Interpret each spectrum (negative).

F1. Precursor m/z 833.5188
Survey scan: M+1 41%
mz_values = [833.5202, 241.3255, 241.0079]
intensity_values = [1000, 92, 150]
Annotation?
Ion formula C43H78O13P-; adduct and structure open. This scan alone may not settle the call. tR 9.5 min. Collision energy 30.

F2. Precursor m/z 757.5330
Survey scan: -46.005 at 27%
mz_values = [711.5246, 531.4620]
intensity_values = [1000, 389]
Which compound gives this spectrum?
Ion formula probably C41H74NO11-. The selected precursor is its M+1 isotope peak. tR 9.5 min. Collision energy 30.

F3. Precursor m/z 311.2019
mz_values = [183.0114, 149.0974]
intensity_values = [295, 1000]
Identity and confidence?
C21H27O2-; most likely C21H28O2 as [M-H]-. No structure assigned. Likely class: Benzene and substituted derivatives. tR 9.6 min. Collision energy 30.
Peak formulas, by exact mass: m/z 149.0974 C10H13O-
Structure candidates for C21H28O2 [M-H]-, most likely first: 2-[(3,5-diethyl-2-hydroxyphenyl)methyl]-4,6-diethylphenol, CCc1cc(CC)c(O)c(Cc2cc(CC)cc(CC)c2O)c1 0.10; Cc1cc(Cc2cc(C)c(C(C)C)cc2O)c(O)cc1C(C)C 0.07; 2-tert-butyl-6-[(3-tert-butyl-2-hydroxyphenyl)methyl]phenol, CC(C)(C)c1cccc(Cc2cccc(C(C)(C)C)c2O)c1O 0.06; 4-tert-butyl-2-[(5-tert-butyl-2-hydroxyphenyl)methyl]phenol, CC(C)(C)c1ccc(O)c(Cc2cc(C(C)(C)C)ccc2O)c1 0.06; none of these 0.71

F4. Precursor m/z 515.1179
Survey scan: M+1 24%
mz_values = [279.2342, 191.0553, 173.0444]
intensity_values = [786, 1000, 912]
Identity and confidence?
Ion formula probably C25H23O12-. tR 9.6 min. Collision energy 30.
Peak formulas, by exact mass: m/z 173.0444 C7H9O5-; m/z 191.0553 C7H11O6-
Structure candidates for C25H24O12 [M-H]-, most likely first: Isochlorogenic acid A, O=C(C=Cc1ccc(O)c(O)c1)OC1CC(O)(C(=O)O)CC(OC(=O)C=Cc2ccc(O)c(O)c2)C1O 0.12; 3,4-di-O-caffeoylquinic acid, O=C(C=Cc1ccc(O)c(O)c1)OC1CC(O)(C(=O)O)CC(O)C1OC(=O)C=Cc1ccc(O)c(O)c1 0.10; Cynarin, O=C(C=Cc1ccc(O)c(O)c1)OC1CC(OC(=O)C=Cc2ccc(O)c(O)c2)(C(=O)O)CC(O)C1O 0.06; O=C(C=Cc1ccc(O)c(O)c1)OC1CC(O)(C(=O)O)CC(O)C1OC(=O)C=Cc1cc(O)cc(O)c1 0.04; 1,4-Dicaffeoylquinic acid, O=C(C=Cc1ccc(O)c(O)c1)OC1C(O)CC(OC(=O)C=Cc2ccc(O)c(O)c2)(C(=O)O)CC1O 0.04; none of these 0.64

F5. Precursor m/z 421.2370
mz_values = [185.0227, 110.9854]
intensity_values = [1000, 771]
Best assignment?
C20H38O7P-; most likely C20H39O7P as [M-H]-. No structure assigned. Likely class: Glycerophospholipids. tR 9.7 min. Collision energy 30.
Peak formulas, by exact mass: m/z 110.9854 CH4O4P-; m/z 185.0227 C4H10O6P-
Structure candidates for C20H39O7P [M-H]-, most likely first: CCCCCCC=CCCCCCCCC(=O)OCC(O)COP(=O)(O)OC (in silico) 0.14; none of these 0.86

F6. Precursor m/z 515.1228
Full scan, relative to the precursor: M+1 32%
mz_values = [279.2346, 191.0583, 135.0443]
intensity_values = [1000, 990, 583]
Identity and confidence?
Ion formula C25H23O12-; adduct and structure open. This scan alone may not settle the call. Some main peaks are unassigned, so the spectrum may be mixed. tR 9.7 min. Collision energy 30.

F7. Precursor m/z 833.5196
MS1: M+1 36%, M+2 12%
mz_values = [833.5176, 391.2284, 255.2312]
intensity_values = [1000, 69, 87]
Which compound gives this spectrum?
Ion formula probably C43H78O13P-. tR 9.7 min. Collision energy 30.
Peak formulas, by exact mass: m/z 255.2312 C16H31O2-; m/z 391.2284 C26H31O3-; m/z 833.5176 C43H78O13P- (precursor)

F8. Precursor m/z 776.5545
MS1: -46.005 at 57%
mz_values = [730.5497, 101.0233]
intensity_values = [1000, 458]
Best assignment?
Ion formula probably C41H78NO12-. This scan alone may not settle the call. tR 9.7 min. Collision energy 30.
Peak formulas, by exact mass: m/z 101.0233 C4H5O3-; m/z 730.5497 C40H76NO10- (loss of CH2O2)

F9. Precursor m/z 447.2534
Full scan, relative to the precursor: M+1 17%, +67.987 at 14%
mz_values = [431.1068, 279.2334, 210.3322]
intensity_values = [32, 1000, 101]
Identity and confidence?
Tentatively CCCCCC=CCC=CCCCCCCCC(=O)OCC(O)COP(=O)(O)OC or a related isomer (C22H41O7P, [M-H]-). Likely class: Glycerophospholipids. This scan alone may not settle the call. tR 9.8 min. Collision energy 30.
Peak formulas, by exact mass: m/z 279.2334 C18H31O2-
Structure candidates for C22H41O7P [M-H]-, most likely first: CCCCCC=CCC=CCCCCCCCC(=O)OCC(O)COP(=O)(O)OC 0.51; CCCCCC=CCC=CCCCCCCCC(=O)OC(CO)COP(=O)(O)OC (in silico) 0.05; none of these 0.44

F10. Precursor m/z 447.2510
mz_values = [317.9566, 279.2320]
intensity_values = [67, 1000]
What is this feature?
Tentatively CCCCCC=CCC=CCCCCCCCC(=O)OCC(O)COP(=O)(O)OC or a related isomer (C22H41O7P, [M-H]-). Likely class: Glycerophospholipids. This scan alone may not settle the call. tR 9.8 min. Collision energy 30.
Peak formulas, by exact mass: m/z 279.2320 C18H31O2-
Structure candidates for C22H41O7P [M-H]-, most likely first: CCCCCC=CCC=CCCCCCCCC(=O)OCC(O)COP(=O)(O)OC 0.51; CCCCCC=CCC=CCCCCCCCC(=O)OC(CO)COP(=O)(O)OC (in silico) 0.05; none of these 0.44

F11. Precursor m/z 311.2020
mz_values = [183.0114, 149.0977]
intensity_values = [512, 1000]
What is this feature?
C21H27O2-; most likely C21H28O2 as [M-H]-. No structure assigned. Likely class: Benzene and substituted derivatives. tR 9.8 min. Collision energy 30.
Peak formulas, by exact mass: m/z 149.0977 C10H13O-
Structure candidates for C21H28O2 [M-H]-, most likely first: 2-[(3,5-diethyl-2-hydroxyphenyl)methyl]-4,6-diethylphenol, CCc1cc(CC)c(O)c(Cc2cc(CC)cc(CC)c2O)c1 0.10; Cc1cc(Cc2cc(C)c(C(C)C)cc2O)c(O)cc1C(C)C 0.07; 2-tert-butyl-6-[(3-tert-butyl-2-hydroxyphenyl)methyl]phenol, CC(C)(C)c1cccc(Cc2cccc(C(C)(C)C)c2O)c1O 0.06; 4-tert-butyl-2-[(5-tert-butyl-2-hydroxyphenyl)methyl]phenol, CC(C)(C)c1ccc(O)c(Cc2cc(C(C)(C)C)ccc2O)c1 0.06; none of these 0.71

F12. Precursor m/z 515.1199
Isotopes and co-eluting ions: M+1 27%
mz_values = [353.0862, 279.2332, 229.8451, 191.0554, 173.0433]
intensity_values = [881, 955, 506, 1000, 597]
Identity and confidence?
Likely 3,4-di-O-caffeoylquinic acid, O=C(C=Cc1ccc(O)c(O)c1)OC1CC(O)(C(=O)O)CC(O)C1OC(=O)C=Cc1ccc(O)c(O)c1 or a close isomer (C25H24O12, [M-H]-). Some main peaks are unassigned, so the spectrum may be mixed. tR 9.8 min. Collision energy 30.

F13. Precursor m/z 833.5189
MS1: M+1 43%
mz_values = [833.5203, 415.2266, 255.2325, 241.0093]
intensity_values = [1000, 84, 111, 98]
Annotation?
Likely the lipid PI 34:2 (C43H79O13P, [M-H]-). tR 9.9 min. Collision energy 30.
Peak formulas, by exact mass: m/z 255.2325 C16H31O2-; m/z 833.5203 C43H78O13P- (precursor)

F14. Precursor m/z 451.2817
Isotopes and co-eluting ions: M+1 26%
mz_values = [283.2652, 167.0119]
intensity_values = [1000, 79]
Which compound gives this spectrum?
Tentatively CCCCCCCCCCCCCCCCCC(=O)OCC(O)COP(=O)(O)OC or a related isomer (C22H45O7P, [M-H]-). Likely class: Glycerophospholipids. tR 9.9 min. Collision energy 30.
Peak formulas, by exact mass: m/z 167.0119 C4H8O5P-; m/z 283.2652 C18H35O2-
Structure candidates for C22H45O7P [M-H]-, most likely first: CCCCCCCCCCCCCCCCCC(=O)OCC(O)COP(=O)(O)OC 0.55; CCCCCCCCCCCCCCCCCC(=O)OC(CO)COP(=O)(O)OC (in silico) 0.03; none of these 0.42

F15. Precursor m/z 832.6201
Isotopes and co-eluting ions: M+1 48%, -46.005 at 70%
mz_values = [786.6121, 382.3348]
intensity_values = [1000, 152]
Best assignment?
Ion formula C45H86NO12-; adduct and structure open. Likely class: Fatty Acyls. tR 9.9 min. Collision energy 30.
Peak formulas, by exact mass: m/z 786.6121 C44H84NO10- (loss of CH2O2)

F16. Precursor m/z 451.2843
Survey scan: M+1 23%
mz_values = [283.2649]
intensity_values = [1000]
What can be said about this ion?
Tentatively CCCCCCCCCCCCCCCCCC(=O)OCC(O)COP(=O)(O)OC or a related isomer (C22H45O7P, [M-H]-). Likely class: Glycerophospholipids. This scan alone may not settle the call. tR 9.9 min. Collision energy 30.
Peak formulas, by exact mass: m/z 283.2649 C18H35O2-
Structure candidates for C22H45O7P [M-H]-, most likely first: CCCCCCCCCCCCCCCCCC(=O)OCC(O)COP(=O)(O)OC 0.67; none of these 0.33

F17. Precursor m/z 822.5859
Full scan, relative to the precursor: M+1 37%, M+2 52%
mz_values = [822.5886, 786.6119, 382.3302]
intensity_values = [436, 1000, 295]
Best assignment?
Tentatively the lipid HexCer 38:1;O4 (C44H85NO10, [M+Cl]-). tR 9.9 min. Collision energy 30.
Peak formulas, by exact mass: m/z 382.3302 C23H44NO3-; m/z 786.6119 C44H84NO10- (loss of HCl); m/z 822.5886 C44H85ClNO10- (precursor)

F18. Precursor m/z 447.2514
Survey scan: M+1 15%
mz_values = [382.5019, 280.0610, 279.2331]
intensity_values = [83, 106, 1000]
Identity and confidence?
Tentatively CCCCCC=CCC=CCCCCCCCC(=O)OCC(O)COP(=O)(O)OC or a related isomer (C22H41O7P, [M-H]-). Likely class: Glycerophospholipids. This scan alone may not settle the call. tR 10.0 min. Collision energy 30.
Peak formulas, by exact mass: m/z 279.2331 C18H31O2-
Structure candidates for C22H41O7P [M-H]-, most likely first: CCCCCC=CCC=CCCCCCCCC(=O)OCC(O)COP(=O)(O)OC 0.51; CCCCCC=CCC=CCCCCCCCC(=O)OC(CO)COP(=O)(O)OC (in silico) 0.05; none of these 0.44

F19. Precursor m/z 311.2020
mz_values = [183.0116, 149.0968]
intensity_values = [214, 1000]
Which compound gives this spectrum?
C21H27O2-; most likely C21H28O2 as [M-H]-. No structure assigned. Likely class: Benzene and substituted derivatives. tR 10.0 min. Collision energy 30.
Peak formulas, by exact mass: m/z 149.0968 C10H13O-
Structure candidates for C21H28O2 [M-H]-, most likely first: 2-[(3,5-diethyl-2-hydroxyphenyl)methyl]-4,6-diethylphenol, CCc1cc(CC)c(O)c(Cc2cc(CC)cc(CC)c2O)c1 0.10; Cc1cc(Cc2cc(C)c(C(C)C)cc2O)c(O)cc1C(C)C 0.07; 2-tert-butyl-6-[(3-tert-butyl-2-hydroxyphenyl)methyl]phenol, CC(C)(C)c1cccc(Cc2cccc(C(C)(C)C)c2O)c1O 0.06; 4-tert-butyl-2-[(5-tert-butyl-2-hydroxyphenyl)methyl]phenol, CC(C)(C)c1ccc(O)c(Cc2cc(C(C)(C)C)ccc2O)c1 0.06; none of these 0.71

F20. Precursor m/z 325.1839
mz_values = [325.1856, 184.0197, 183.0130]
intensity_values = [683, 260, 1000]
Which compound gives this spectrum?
Ion formula C18H29O3S-; adduct and structure open. This scan alone may not settle the call. tR 10.0 min. Collision energy 30.

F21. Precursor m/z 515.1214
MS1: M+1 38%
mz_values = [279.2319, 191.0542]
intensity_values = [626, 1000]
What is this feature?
Ion formula C25H23O12-; adduct and structure open. This scan alone may not settle the call. Some main peaks are unassigned, so the spectrum may be mixed. tR 10.1 min. Collision energy 30.

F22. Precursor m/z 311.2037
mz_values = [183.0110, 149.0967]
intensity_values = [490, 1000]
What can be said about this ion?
C21H27O2-; most likely C21H28O2 as [M-H]-. No structure assigned. Likely class: Benzene and substituted derivatives. tR 10.1 min. Collision energy 30.
Peak formulas, by exact mass: m/z 149.0967 C10H13O-
Structure candidates for C21H28O2 [M-H]-, most likely first: 2-[(3,5-diethyl-2-hydroxyphenyl)methyl]-4,6-diethylphenol, CCc1cc(CC)c(O)c(Cc2cc(CC)cc(CC)c2O)c1 0.10; Cc1cc(Cc2cc(C)c(C(C)C)cc2O)c(O)cc1C(C)C 0.07; 2-tert-butyl-6-[(3-tert-butyl-2-hydroxyphenyl)methyl]phenol, CC(C)(C)c1cccc(Cc2cccc(C(C)(C)C)c2O)c1O 0.06; 4-tert-butyl-2-[(5-tert-butyl-2-hydroxyphenyl)methyl]phenol, CC(C)(C)c1ccc(O)c(Cc2cc(C(C)(C)C)ccc2O)c1 0.06; none of these 0.71

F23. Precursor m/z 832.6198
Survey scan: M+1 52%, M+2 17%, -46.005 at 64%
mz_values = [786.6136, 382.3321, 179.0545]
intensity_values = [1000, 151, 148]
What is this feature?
Ion formula probably C45H86NO12-. This scan alone may not settle the call. tR 10.1 min. Collision energy 30.

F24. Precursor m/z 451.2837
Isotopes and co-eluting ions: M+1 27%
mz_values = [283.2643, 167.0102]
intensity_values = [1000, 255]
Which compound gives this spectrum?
Ion formula probably C22H44O7P-. Likely class: Glycerophospholipids. tR 10.1 min. Collision energy 30.
Peak formulas, by exact mass: m/z 167.0102 C4H8O5P-; m/z 283.2643 C18H35O2-

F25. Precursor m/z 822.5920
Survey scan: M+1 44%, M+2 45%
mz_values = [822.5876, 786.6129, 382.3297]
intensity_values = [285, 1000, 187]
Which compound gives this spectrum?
Tentatively the lipid HexCer 38:1;O4 (C44H85NO10, [M+Cl]-). tR 10.1 min. Collision energy 30.
Peak formulas, by exact mass: m/z 786.6129 C44H84NO10- (loss of HCl); m/z 822.5876 C44H85ClNO10- (precursor)

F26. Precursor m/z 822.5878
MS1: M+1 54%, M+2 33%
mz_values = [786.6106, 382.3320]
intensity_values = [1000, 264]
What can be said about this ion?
Tentatively the lipid HexCer 38:1;O4 (C44H85NO10, [M+Cl]-). tR 10.1 min. Collision energy 30.
Peak formulas, by exact mass: m/z 382.3320 C23H44NO3-; m/z 786.6106 C44H84NO10- (loss of HCl)

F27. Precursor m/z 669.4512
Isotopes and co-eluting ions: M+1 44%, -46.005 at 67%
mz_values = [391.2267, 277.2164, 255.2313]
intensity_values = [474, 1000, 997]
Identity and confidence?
Ion formula C37H66O8P-; adduct and structure open. Likely class: Glycerophospholipids. tR 10.2 min. Collision energy 30.
Peak formulas, by exact mass: m/z 255.2313 C16H31O2-; m/z 277.2164 C18H29O2-; m/z 391.2267 C19H36O6P-

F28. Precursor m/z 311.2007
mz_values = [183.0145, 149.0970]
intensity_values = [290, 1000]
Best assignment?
C21H27O2-; most likely C21H28O2 as [M-H]-. No structure assigned. Likely class: Benzene and substituted derivatives. tR 10.2 min. Collision energy 30.
Peak formulas, by exact mass: m/z 149.0970 C10H13O-
Structure candidates for C21H28O2 [M-H]-, most likely first: 2-[(3,5-diethyl-2-hydroxyphenyl)methyl]-4,6-diethylphenol, CCc1cc(CC)c(O)c(Cc2cc(CC)cc(CC)c2O)c1 0.10; Cc1cc(Cc2cc(C)c(C(C)C)cc2O)c(O)cc1C(C)C 0.07; 2-tert-butyl-6-[(3-tert-butyl-2-hydroxyphenyl)methyl]phenol, CC(C)(C)c1cccc(Cc2cccc(C(C)(C)C)c2O)c1O 0.06; 4-tert-butyl-2-[(5-tert-butyl-2-hydroxyphenyl)methyl]phenol, CC(C)(C)c1ccc(O)c(Cc2cc(C(C)(C)C)ccc2O)c1 0.06; none of these 0.71

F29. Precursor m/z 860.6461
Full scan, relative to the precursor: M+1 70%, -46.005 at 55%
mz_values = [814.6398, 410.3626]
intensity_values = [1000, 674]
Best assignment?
Ion formula C47H90NO12-; adduct and structure open. Likely class: Sphingolipids. tR 10.2 min. Collision energy 30.
Peak formulas, by exact mass: m/z 410.3626 C25H48NO3-; m/z 814.6398 C46H88NO10- (loss of CH2O2)

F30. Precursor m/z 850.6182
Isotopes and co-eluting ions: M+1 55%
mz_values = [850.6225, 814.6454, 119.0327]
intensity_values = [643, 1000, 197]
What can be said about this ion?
Ion formula probably C46H89ClNO10-. This ion alone may not settle the call. tR 10.2 min. Collision energy 30.

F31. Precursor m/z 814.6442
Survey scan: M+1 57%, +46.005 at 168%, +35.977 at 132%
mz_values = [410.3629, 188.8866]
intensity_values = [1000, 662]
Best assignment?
Tentatively the lipid HexCer 40:1;O4 (C46H89NO10, [M-H]-). This scan alone may not settle the call. tR 10.2 min. Collision energy 30.
Peak formulas, by exact mass: m/z 410.3629 C25H48NO3-

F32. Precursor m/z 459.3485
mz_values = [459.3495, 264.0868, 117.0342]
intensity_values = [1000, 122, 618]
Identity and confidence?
Ion formula probably C29H47O4-. This scan alone may not settle the call. tR 10.2 min. Collision energy 30.
Peak formulas, by exact mass: m/z 117.0342 C8H5O-; m/z 459.3495 C29H47O4- (precursor)
Structure candidates for C29H48O4 [M-H]-, most likely first: Eicosanyl caffeate, CCCCCCCCCCCCCCCCCCCCOC(=O)C=Cc1ccc(O)c(O)c1 0.25; ethyl 3-[4-(2-octyldecoxy)phenyl]-3-oxopropanoate, CCCCCCCCC(CCCCCCCC)COc1ccc(C(=O)CC(=O)OCC)cc1 0.04; none of these 0.71

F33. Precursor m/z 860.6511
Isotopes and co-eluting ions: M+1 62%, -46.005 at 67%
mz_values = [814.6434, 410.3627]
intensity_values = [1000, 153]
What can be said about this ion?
Ion formula C47H90NO12-; adduct and structure open. Likely class: Sphingolipids. tR 10.2 min. Collision energy 30.
Peak formulas, by exact mass: m/z 410.3627 C25H48NO3-; m/z 814.6434 C46H88NO10- (loss of CH2O2)

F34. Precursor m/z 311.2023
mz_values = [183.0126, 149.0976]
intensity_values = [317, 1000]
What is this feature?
C21H27O2-; most likely C21H28O2 as [M-H]-. No structure assigned. Likely class: Benzene and substituted derivatives. tR 10.2 min. Collision energy 30.
Peak formulas, by exact mass: m/z 149.0976 C10H13O-
Structure candidates for C21H28O2 [M-H]-, most likely first: 2-[(3,5-diethyl-2-hydroxyphenyl)methyl]-4,6-diethylphenol, CCc1cc(CC)c(O)c(Cc2cc(CC)cc(CC)c2O)c1 0.10; Cc1cc(Cc2cc(C)c(C(C)C)cc2O)c(O)cc1C(C)C 0.07; 2-tert-butyl-6-[(3-tert-butyl-2-hydroxyphenyl)methyl]phenol, CC(C)(C)c1cccc(Cc2cccc(C(C)(C)C)c2O)c1O 0.06; 4-tert-butyl-2-[(5-tert-butyl-2-hydroxyphenyl)methyl]phenol, CC(C)(C)c1ccc(O)c(Cc2cc(C(C)(C)C)ccc2O)c1 0.06; none of these 0.71

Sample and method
Organism: Ipomoea batatas
MS platform: Shimadzu LCMS-9030
Sample metadata: method: reversed-phase C18, negative mode, Shimadzu LCMS-9030 qTOF; material: leaves; extract: 80% methanol; strain: Jane; sample source: leaves Biological Replication; chromatography: Reversed phase; Shim pack Velox C18 (100 x 2.1 mm, 2.7 um)
Title: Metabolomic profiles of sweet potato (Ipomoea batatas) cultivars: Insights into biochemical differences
